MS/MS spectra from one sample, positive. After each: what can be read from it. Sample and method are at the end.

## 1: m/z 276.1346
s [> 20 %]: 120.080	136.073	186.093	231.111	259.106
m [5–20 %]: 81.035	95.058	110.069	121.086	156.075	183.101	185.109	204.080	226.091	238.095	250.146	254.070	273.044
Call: C14H18N3O3+; most likely C14H17N3O3 as [M+H]+. No structure assigned. (p = 0.81). Observed at 71 s.
Possible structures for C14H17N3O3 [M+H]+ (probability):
- Cyclo(S-Phe-S-Gln), NC(=O)CCC1NC(=O)C(Cc2ccccc2)NC1=O: 0.06
- CC=CC=C1C(=O)N(C2CCC(=O)NC2=O)CC1=CN: 0.05
- other: 0.89
Assigned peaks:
- 120.080 = C8H10N+
- 121.086 = C5H13O3+
- 183.101 = C10H15O3+ (C4H3N3 lost)
- 231.111 = C13H15N2O2+ (CH3NO lost)
- 259.106 = C14H15N2O3+ (NH3 lost)

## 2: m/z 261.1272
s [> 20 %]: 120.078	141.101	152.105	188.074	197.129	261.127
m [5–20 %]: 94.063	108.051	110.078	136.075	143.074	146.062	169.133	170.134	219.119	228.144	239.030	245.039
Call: C11H21N2O3S+; most likely C11H20N2O3S as [M+H]+. No structure assigned. This scan alone may not settle the call. (p = 0.77). Observed at 77 s.
Assigned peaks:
- 136.075 = C8H10NO+
- 141.101 = C7H13N2O+
- 146.062 = C6H12NOS+
- 169.133 = C9H17N2O+ (C2H4O2S lost)
- 188.074 = C8H14NO2S+ (C3H7NO lost)
- 197.129 = C10H17N2O2+ (CH4OS lost)
- 261.127 = precursor

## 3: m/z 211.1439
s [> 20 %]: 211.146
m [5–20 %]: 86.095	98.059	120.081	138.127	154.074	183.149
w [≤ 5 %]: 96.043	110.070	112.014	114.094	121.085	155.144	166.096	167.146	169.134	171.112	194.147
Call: Tentative formulas, best first: C11H19N2O2+, score 0.42. Neutral losses: CO to 183.149, C2H2O to 169.134, C3H9NO2 to 120.081. Fragments with one fitting formula: 169.134 C9H17N2O+, 155.144 C10H19O+, 120.081 C8H10N+, 86.095 C5H12N+. Commonly read as 120.081 (phenylalanine immonium), 86.095 (leucine or isoleucine immonium), though other structures fit. Observed at 73 s.

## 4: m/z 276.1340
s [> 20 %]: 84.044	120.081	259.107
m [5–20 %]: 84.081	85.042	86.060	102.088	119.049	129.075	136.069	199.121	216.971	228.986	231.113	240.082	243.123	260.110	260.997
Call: C14H18N3O3+; most likely C14H17N3O3 as [M+H]+. No structure assigned. (p = 0.88). Observed at 68 s.
Assigned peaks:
- 84.044 = C4H6NO+
- 84.081 = C5H10N+
- 86.060 = C4H8NO+
- 119.049 = C8H7O+
- 120.081 = C8H10N+
- 199.121 = C13H15N2+ (CH3NO3 lost)
- 231.113 = C13H15N2O2+ (CH3NO lost)
- 259.107 = C14H15N2O3+ (NH3 lost)

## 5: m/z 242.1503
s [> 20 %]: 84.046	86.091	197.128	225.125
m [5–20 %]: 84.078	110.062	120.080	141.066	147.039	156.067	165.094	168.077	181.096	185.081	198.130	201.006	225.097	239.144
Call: Best ion formula, uncertain: C11H20N3O3+. Observed at 66 s.

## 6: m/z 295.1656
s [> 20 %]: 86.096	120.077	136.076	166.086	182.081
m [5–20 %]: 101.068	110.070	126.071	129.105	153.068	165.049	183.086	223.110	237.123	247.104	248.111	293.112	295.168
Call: Tentatively H-Leu-Tyr-OH, CC(C)CC(N)C(=O)NC(Cc1ccc(O)cc1)C(=O)O or a related isomer (C15H22N2O4, [M+H]+). Class: Carboxylic acids and derivatives. (p = 0.51). Observed at 64 s.
Possible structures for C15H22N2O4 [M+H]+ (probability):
- H-Leu-Tyr-OH, CC(C)CC(N)C(=O)NC(Cc1ccc(O)cc1)C(=O)O: 0.51
- Ile-Tyr, CCC(C)C(N)C(=O)NC(Cc1ccc(O)cc1)C(=O)O: 0.11
- other: 0.38
Assigned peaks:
- 86.096 = C5H12N+
- 136.076 = C8H10NO+
- 166.086 = C9H12NO2+
- 182.081 = C9H12NO3+
- 237.123 = C12H17N2O3+ (C3H6O lost)

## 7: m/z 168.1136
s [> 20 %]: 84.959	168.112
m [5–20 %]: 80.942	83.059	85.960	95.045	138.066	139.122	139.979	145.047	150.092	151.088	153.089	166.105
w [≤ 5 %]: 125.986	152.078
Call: Composition C8H14N3O+; not identified further. This scan alone may not settle the call. Observed at 73 s.

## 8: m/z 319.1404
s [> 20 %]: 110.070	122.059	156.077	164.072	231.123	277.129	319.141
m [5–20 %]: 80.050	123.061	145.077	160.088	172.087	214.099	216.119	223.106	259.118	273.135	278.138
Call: C15H19N4O4+; most likely C15H18N4O4 as [M+H]+. No structure assigned. Class: Carboxylic acids and derivatives. (p = 0.90). Observed at 73 s.
Possible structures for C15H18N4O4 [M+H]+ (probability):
- CC(=O)c1cccn1CCC(=O)NC(Cc1cnc[nH]1)C(=O)O (in silico): 0.17
- other: 0.83
Assigned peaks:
- 80.050 = C5H6N+
- 110.070 = C5H8N3+
- 122.059 = C7H8NO+
- 145.077 = C9H9N2+
- 156.077 = C6H10N3O2+
- 172.087 = C10H10N3+
- 223.106 = C11H15N2O3+ (C4H4N2O lost)
- 231.123 = C12H15N4O+ (C3H4O3 lost)
- 259.118 = C13H15N4O2+ (C2H4O2 lost)
- 273.135 = C14H17N4O2+ (CH2O2 lost)
- 277.129 = C13H17N4O3+ (C2H2O lost)
- 278.138 = C13H18N4O3+•
- 319.141 = precursor

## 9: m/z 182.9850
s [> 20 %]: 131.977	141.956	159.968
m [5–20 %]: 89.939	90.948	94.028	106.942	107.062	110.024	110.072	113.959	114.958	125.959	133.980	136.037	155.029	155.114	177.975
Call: Reads as inorganic or metal-containing ion. This scan alone may not settle the call. (p = 0.78). Observed at 67 s.

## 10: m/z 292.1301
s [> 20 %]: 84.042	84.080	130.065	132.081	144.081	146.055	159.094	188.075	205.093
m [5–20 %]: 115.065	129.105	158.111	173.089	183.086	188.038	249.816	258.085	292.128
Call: Best ion formula, uncertain: C14H18N3O4+. Some main peaks are unassigned, so the spectrum may be mixed. Observed at 75 s.

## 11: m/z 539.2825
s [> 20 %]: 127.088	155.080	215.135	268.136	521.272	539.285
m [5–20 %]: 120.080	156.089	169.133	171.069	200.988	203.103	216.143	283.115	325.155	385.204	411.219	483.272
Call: C24H39N6O8+; most likely C24H38N6O8 as [M+H]+. No structure assigned. Class: Polypeptides. This scan alone may not settle the call. (p = 0.87). Observed at 75 s.
Possible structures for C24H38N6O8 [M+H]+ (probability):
- CC(C)C(NC(=O)C1CCCN1C(=O)CNC(=O)C1CC(O)CN1C(=O)C1CCCN1C(=O)CN)C(=O)O (in silico): 0.17
- other: 0.83
Assigned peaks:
- 120.080 = C8H10N+
- 169.133 = C9H17N2O+
- 200.988 = C4HN4O6+
- 411.219 = C14H31N6O8+
- 521.272 = C24H37N6O7+ (H2O lost)
- 539.285 = precursor

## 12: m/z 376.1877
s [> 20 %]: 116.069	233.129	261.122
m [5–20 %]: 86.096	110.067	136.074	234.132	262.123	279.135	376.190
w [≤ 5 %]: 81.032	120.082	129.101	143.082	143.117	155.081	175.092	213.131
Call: Likely Pro-Tyr-Pro, O=C(NC(Cc1ccc(O)cc1)C(=O)N1CCCC1C(=O)O)C1CCCN1 or a close isomer (C19H25N3O5, [M+H]+). (p = 0.71). Observed at 66 s.
Possible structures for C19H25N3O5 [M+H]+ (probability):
- Pro-Tyr-Pro, O=C(NC(Cc1ccc(O)cc1)C(=O)N1CCCC1C(=O)O)C1CCCN1: 0.71
- other: 0.29
Assigned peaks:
- 86.096 = C5H12N+
- 116.069 = C5H10NO2+
- 136.074 = C8H10NO+
- 233.129 = C13H17N2O2+
- 261.122 = C14H17N2O3+

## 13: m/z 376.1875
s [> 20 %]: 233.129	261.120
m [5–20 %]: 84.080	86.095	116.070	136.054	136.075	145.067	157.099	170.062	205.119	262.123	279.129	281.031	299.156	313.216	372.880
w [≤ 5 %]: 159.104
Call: Best ion formula, uncertain: C19H26N3O5+. (p = 0.58). Observed at 65 s.
Possible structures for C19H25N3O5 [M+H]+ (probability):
- Pro-Tyr-Pro, O=C(NC(Cc1ccc(O)cc1)C(=O)N1CCCC1C(=O)O)C1CCCN1: 0.15
- O=C(NC(Cc1ccccc1O)C(=O)N1CCCC1C(=O)O)C1CCCN1 (in silico): 0.05
- O=C(NC(Cc1cccc(O)c1)C(=O)N1CCCC1C(=O)O)C1CCCN1 (in silico): 0.04
- other: 0.76
Assigned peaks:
- 84.080 = C5H10N+
- 86.095 = C5H12N+
- 116.070 = C5H10NO2+
- 136.075 = C8H10NO+
- 205.119 = C8H17N2O4+
- 233.129 = C13H17N2O2+

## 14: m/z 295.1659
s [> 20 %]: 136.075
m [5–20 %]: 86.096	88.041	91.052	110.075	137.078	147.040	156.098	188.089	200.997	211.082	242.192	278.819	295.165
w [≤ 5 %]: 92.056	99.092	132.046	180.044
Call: Tentatively H-Tyr-Leu-OH, CC(C)CC(NC(=O)C(N)Cc1ccc(O)cc1)C(=O)O or a related isomer (C15H22N2O4, [M+H]+). (p = 0.58). Observed at 73 s.
Assigned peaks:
- 86.096 = C5H12N+
- 99.092 = C5H11N2+
- 136.075 = C8H10NO+
- 147.040 = C4H7N2O4+
- 295.165 = precursor

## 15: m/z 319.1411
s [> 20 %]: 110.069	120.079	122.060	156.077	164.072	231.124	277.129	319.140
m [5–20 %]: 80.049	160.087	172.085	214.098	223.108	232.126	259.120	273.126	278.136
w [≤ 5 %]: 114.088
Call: C15H19N4O4+; most likely C15H18N4O4 as [M+H]+. No structure assigned. Class: Carboxylic acids and derivatives. (p = 0.87). Observed at 72 s.
Possible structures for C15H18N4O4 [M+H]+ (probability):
- CC(=O)c1cccn1CCC(=O)NC(Cc1cnc[nH]1)C(=O)O (in silico): 0.17
- other: 0.83
Assigned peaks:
- 80.049 = C5H6N+
- 120.079 = C8H10N+
- 122.060 = C7H8NO+
- 156.077 = C6H10N3O2+
- 172.085 = C10H10N3+
- 223.108 = C11H15N2O3+ (C4H4N2O lost)
- 231.124 = C12H15N4O+ (C3H4O3 lost)
- 277.129 = C13H17N4O3+ (C2H2O lost)
- 319.140 = precursor

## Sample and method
Source given for the study: Homo sapiens
Mass spectrometer: maXis
Material: culture supernatant
Medium: reinforced clostridial medium
Strain: Bacteroides fragilis CL03T12C07
Setting: anaerobic
Method: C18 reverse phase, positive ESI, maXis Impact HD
Extract: SPE, 100% methanol elution
Study: HMP cultures full set
